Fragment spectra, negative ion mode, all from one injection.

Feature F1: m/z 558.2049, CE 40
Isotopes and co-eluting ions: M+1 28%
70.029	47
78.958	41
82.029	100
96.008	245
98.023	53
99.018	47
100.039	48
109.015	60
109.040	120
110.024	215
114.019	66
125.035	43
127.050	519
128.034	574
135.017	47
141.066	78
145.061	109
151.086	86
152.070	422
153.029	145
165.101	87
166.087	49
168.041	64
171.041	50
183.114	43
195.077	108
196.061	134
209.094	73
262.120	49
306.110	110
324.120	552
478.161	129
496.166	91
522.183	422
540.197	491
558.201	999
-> Losses from the precursor: 2 H2O to 522.183. Candidate ion formulas, none certain: C26H27F3N7O4-, score 0.74; C22H32N5O12-, score 0.20. If right, neutral C26H28F3N7O4, [M-H]-. If C26H27F3N7O4-: main product ions: 540.197 C26H25F3N7O3-, 522.183 C26H23F3N7O2-, 496.166 C24H21F3N7O2-, 478.161 C23H21FN7O4-, 183.114 C6H16FN2O3-, 165.101 C9H13N2O-, 145.061 C5H9N2O3-, 127.050 C5H7N2O2-, 100.039 C4H6NO2-, 99.018 C3H3N2O2-, 98.023 C4H4NO2-, 96.008 C4H2NO2-, 82.029 C4H4NO-, 70.029 C3H4NO-. RT 170 s.

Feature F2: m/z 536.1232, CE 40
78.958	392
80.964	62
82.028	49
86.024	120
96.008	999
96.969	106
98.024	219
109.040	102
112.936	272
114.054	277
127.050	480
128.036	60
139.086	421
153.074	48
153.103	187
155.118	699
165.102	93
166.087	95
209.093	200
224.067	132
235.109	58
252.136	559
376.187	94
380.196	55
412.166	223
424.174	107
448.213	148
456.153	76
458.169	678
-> Small ions: 153.103 C8H13N2O-, 98.024 C4H4NO2-, 96.008 C4H2NO2-, 86.024 C3H4NO2-. The spectrum may be mixed. RT 169 s.

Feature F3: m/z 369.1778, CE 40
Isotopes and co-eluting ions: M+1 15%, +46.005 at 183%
82.028	71	C4H4NO-
84.045	35	C4H6NO-
109.039	89	C5H5N2O-
112.039	31	C5H6NO2-
114.053	31
126.091	27	C7H12NO-
127.050	301	C5H7N2O2-
128.034	77	C5H6NO3-
129.101	38	C6H13N2O-
139.086	54	C7H11N2O-
140.069	53
145.061	392	C5H9N2O3-
179.118	53	C10H15N2O- (C6H10N2O5 lost)
180.100	119
194.094	37
195.076	39	C9H11N2O3- (C7H14N2O3 lost)
196.144	54	C10H18N3O- (C6H7NO5 lost)
212.100	35
214.147	59
214.195	143
223.107	311	C11H15N2O3- (C5H10N2O3 lost)
224.142	44
325.184	81	C15H25N4O4- (CO2 lost)
369.177	999	precursor
-> Likely formula C16H26N4O6 ([M-H]-, ion C16H25N4O6-). RT 172 s.

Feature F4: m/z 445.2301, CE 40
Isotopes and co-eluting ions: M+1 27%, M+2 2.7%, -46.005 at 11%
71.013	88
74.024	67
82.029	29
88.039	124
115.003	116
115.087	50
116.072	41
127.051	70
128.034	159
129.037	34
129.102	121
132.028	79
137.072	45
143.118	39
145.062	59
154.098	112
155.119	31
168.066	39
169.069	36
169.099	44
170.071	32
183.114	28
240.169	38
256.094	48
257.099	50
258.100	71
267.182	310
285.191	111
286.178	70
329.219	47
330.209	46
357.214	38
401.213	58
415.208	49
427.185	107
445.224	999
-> Small ions: 128.034 C5H6NO3-, 116.072 C5H10NO2-, 115.087 C5H11N2O-, 115.003 C4H3O4-, 88.039 C3H6NO2-, 74.024 C2H4NO2-, 71.013 C3H3O2-. Often a marker: 74.024 (glycinate); isomers are possible. RT 173 s.

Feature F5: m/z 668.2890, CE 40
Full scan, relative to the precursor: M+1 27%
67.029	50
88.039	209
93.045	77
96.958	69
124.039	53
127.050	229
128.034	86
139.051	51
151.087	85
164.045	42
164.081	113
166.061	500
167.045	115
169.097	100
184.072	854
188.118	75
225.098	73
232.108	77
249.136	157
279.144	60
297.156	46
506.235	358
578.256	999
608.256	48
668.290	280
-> Losses from the precursor: C6H10O5 to 506.235. Small ions: 88.039 C3H6NO2-, 67.029 C3H3N2-. RT 170 s.

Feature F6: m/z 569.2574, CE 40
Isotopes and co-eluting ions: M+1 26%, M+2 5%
88.039	305	C3H6NO2-
96.008	56	C4H2NO2-
98.024	48	C4H4NO2-
110.024	90	C5H4NO2-
114.055	50	C5H8NO2-
139.050	62	C6H7N2O2-
139.087	46	C7H11N2O-
141.102	145	C7H13N2O-
153.030	46	C6H5N2O3-
155.082	53	C7H11N2O2-
165.029	110	C7H5N2O3-
166.060	42	C7H8N3O2-
170.056	63	C6H8N3O3-
185.092	999	C8H13N2O3-
341.182	162
421.172	172
495.220	110	C21H31N6O8- (C3H6O2 lost)
507.219	123	C22H31N6O8- (C2H6O2 lost)
525.230	455	C22H33N6O9- (C2H4O lost)
551.245	95	C24H35N6O9- (H2O lost)
569.256	842	precursor
-> Likely formula C12H19N3O5 ([2M-H]-, ion C24H37N6O10-). This ion alone may not settle the call. RT 171 s.

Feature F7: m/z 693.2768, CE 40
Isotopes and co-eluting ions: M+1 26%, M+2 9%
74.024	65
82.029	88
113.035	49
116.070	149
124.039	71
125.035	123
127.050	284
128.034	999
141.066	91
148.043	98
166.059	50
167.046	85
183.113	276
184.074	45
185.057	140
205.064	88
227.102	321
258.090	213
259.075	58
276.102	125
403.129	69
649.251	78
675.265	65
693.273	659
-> Small ions: 128.034 C5H6NO3-, 116.070 C5H10NO2-, 74.024 C2H4NO2-. Candidate ion formulas, none certain: C35H41N4O11-, score 0.17. RT 170 s.

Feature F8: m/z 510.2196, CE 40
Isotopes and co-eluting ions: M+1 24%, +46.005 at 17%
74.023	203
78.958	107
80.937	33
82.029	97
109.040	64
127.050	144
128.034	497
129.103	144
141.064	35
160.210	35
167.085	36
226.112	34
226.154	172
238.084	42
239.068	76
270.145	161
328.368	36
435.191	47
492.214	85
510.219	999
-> Small ions: 82.029 C4H4NO-, 74.023 C2H4NO2-. Often a marker: 74.023 (glycinate); isomers are possible. RT 169 s.

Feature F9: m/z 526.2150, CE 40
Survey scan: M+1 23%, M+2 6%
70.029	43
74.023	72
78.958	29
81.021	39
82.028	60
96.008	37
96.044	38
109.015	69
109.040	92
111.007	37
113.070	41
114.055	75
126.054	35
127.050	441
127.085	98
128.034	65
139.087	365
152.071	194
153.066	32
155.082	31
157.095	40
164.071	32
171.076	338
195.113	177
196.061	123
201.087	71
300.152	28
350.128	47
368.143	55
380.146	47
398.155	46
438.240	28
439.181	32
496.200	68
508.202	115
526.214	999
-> Losses from the precursor: H2O to 508.202, CH2O to 496.200. Small ions: 152.071 C8H10NO2-, 114.055 C5H8NO2-, 74.023 C2H4NO2-, 70.029 C3H4NO-. Often a marker: 74.023 (glycinate); isomers are possible. RT 173 s.

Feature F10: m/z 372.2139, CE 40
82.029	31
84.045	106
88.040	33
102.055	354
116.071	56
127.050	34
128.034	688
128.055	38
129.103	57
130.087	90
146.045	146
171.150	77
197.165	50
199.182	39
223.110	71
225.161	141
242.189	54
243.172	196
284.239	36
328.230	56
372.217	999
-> Losses from the precursor: C5H7NO3 to 243.172. Small ions: 171.150 C9H19N2O-, 130.087 C6H12NO2-, 128.034 C5H6NO3-, 116.071 C5H10NO2-, 102.055 C4H8NO2-, 84.045 C4H6NO-. RT 170 s.

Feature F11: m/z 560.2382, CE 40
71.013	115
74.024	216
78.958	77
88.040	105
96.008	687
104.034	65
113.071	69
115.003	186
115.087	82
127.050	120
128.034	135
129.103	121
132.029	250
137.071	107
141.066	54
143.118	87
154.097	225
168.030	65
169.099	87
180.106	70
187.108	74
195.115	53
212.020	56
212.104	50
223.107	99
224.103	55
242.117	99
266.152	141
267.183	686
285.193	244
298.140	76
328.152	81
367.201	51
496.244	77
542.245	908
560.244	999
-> Small ions: 128.034 C5H6NO3-, 115.087 C5H11N2O-, 115.003 C4H3O4-, 113.071 C5H9N2O-, 104.034 C3H6NO3-, 96.008 C4H2NO2-, 88.040 C3H6NO2-, 74.024 C2H4NO2-, 71.013 C3H3O2-. Often a marker: 74.024 (glycinate); isomers are possible. The spectrum may be mixed. RT 172 s.

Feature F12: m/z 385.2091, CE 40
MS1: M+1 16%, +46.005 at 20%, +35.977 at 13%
73.040	59	C2H5N2O-
74.024	86	C2H4NO2-
80.964	36
87.055	31	C3H7N2O-
98.024	35	C4H4NO2-
98.061	27	C5H8NO-
113.071	53	C5H9N2O-
114.056	107	C5H8NO2-
124.076	29	C7H10NO-
127.050	245	C5H7N2O2-
127.086	36	C6H11N2O-
130.087	162	C6H12NO2-
141.066	30	C6H9N2O2-
143.120	50
155.117	26	C8H15N2O-
158.045	50	C6H8NO4-
165.103	36	C9H13N2O-
167.082	31	C8H11N2O2-
169.099	58
171.077	64	C7H11N2O3-
181.135	48
181.186	24
183.149	170	C10H19N2O-
185.096	41	C13H13O-
203.956	26
217.024	64
217.067	53
227.139	343	C11H19N2O3- (C6H10N2O3 lost)
254.190	31
341.178	115	C15H25N4O5- (C2H4O lost)
355.178	110
385.207	999	precursor
-> Best ion formula, uncertain: C17H29N4O6-. RT 172 s.

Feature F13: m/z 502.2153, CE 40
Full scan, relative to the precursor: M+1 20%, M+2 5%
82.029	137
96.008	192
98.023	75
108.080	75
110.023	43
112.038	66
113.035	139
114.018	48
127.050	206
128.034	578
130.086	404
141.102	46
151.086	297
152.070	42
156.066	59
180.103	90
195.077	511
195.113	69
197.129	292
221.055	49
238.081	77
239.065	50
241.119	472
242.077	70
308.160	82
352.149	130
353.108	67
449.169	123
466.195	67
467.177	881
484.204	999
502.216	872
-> Losses from the precursor: H2O to 484.204, H2O + NH3 to 467.177. Small ions: 128.034 C5H6NO3-, 96.008 C4H2NO2-. Candidate ion formulas, none certain: C25H32N3O8-, score 0.10. RT 171 s.

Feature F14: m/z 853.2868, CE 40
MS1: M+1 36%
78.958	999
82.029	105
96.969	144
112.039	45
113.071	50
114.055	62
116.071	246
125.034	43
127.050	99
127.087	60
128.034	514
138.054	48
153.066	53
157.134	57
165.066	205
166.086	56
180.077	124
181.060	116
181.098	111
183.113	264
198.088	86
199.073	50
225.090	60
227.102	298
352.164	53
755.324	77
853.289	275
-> Small ions: 128.034 C5H6NO3-, 116.071 C5H10NO2-, 114.055 C5H8NO2-, 113.071 C5H9N2O-, 82.029 C4H4NO-. RT 171 s.

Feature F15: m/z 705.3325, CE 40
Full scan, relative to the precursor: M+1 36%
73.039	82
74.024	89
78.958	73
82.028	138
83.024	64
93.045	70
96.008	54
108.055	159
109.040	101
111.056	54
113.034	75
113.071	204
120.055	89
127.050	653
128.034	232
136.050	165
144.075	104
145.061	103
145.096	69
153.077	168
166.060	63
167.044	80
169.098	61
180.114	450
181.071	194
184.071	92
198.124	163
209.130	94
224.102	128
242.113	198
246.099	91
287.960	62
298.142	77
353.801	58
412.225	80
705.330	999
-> Small ions: 145.096 C6H13N2O2-, 113.034 C4H5N2O2-, 111.056 C5H7N2O-, 83.024 C3H3N2O-, 74.024 C2H4NO2-, 73.039 C2H5N2O-. RT 171 s.

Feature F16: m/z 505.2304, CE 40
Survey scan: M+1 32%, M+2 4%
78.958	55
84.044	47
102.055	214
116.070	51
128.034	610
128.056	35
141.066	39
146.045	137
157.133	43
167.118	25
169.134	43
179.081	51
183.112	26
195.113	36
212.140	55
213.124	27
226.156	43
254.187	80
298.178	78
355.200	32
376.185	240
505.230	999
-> Losses from the precursor: C5H7NO3 to 376.185. Small ions: 169.134 C9H17N2O-, 128.034 C5H6NO3-, 116.070 C5H10NO2-, 102.055 C4H8NO2-. Candidate ion formulas, none certain: C22H38N2O9P-, score 0.11. RT 170 s.
